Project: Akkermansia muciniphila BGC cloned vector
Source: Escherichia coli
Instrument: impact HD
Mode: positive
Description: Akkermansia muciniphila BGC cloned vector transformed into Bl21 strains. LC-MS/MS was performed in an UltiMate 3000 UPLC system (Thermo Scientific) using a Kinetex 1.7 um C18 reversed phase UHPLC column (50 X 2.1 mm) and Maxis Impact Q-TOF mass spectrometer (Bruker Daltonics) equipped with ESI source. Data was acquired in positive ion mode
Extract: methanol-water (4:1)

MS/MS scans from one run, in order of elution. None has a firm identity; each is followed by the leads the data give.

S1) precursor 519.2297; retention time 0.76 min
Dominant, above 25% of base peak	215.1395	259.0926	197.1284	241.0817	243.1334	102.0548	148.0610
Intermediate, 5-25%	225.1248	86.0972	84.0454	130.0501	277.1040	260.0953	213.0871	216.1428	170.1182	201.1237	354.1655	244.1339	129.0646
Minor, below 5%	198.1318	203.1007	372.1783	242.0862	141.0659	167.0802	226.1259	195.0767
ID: Ion C21H35N4O11+, likely [M+H]+ of C21H34N4O11; structure open. A better scan would help confirm this.
Peak formulas, by exact mass: m/z 84.0454 C4H6NO+; m/z 86.0972 C5H12N+; m/z 102.0548 C4H8NO2+; m/z 130.0501 C5H8NO3+; m/z 141.0659 C6H9N2O2+; m/z 148.0610 C5H10NO4+; m/z 170.1182 C9H16NO2+; m/z 197.1284 C10H17N2O2+; m/z 201.1237 C9H17N2O3+; m/z 213.0871 C9H13N2O4+; m/z 215.1395 C10H19N2O3+; m/z 225.1248 C11H17N2O3+; m/z 241.0817 C10H13N2O5+; m/z 243.1334 C11H19N2O4+; m/z 259.0926 C10H15N2O6+; m/z 277.1040 C10H17N2O7+; m/z 354.1655 C16H24N3O6+; m/z 372.1783 C16H26N3O7+
Chance of each structure for C21H34N4O11 [M+H]+: CC(C)CC(NC(=O)C(N)CCC(=O)O)C(=O)NC(CCC(=O)O)C(=O)NC(CCC(=O)O)C(=O)O (in silico): 0.13; not listed: 0.87

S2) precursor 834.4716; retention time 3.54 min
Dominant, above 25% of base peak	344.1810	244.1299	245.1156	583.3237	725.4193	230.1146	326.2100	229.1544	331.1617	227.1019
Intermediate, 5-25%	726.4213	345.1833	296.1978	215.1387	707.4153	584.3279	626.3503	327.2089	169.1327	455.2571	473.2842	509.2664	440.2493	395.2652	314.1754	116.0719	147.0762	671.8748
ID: By mass alone: 147.0762 C5H11N2O3+, 116.0719 C5H10NO2+.

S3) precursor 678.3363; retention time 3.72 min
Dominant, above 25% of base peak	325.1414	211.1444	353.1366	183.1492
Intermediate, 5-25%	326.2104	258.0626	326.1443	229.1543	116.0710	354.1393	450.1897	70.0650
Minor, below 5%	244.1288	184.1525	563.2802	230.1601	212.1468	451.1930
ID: By mass alone: 116.0710 C5H10NO2+, 70.0650 C4H8N+.

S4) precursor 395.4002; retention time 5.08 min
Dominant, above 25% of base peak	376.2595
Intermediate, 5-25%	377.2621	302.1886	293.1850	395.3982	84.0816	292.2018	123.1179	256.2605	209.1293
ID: By mass alone: 123.1179 C9H15+, 84.0816 C5H10N+.

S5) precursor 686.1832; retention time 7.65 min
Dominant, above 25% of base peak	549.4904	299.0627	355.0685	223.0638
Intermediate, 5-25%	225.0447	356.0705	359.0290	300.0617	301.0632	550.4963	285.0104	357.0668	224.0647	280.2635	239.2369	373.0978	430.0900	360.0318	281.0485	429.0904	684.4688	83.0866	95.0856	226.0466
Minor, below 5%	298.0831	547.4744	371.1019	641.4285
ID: Likely siloxane background ion.
